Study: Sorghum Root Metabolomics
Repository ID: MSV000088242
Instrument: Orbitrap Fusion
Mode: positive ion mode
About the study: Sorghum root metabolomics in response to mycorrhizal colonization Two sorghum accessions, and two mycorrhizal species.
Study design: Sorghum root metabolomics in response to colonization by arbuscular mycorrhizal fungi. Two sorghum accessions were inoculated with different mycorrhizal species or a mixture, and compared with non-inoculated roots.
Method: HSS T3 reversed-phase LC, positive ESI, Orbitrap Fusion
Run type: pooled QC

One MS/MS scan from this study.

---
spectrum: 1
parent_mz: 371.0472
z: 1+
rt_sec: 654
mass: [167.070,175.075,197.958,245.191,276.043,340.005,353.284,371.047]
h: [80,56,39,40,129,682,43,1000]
Losses from the precursor: CH5N to 340.005. Small ions: 167.070 C9H11O3+.
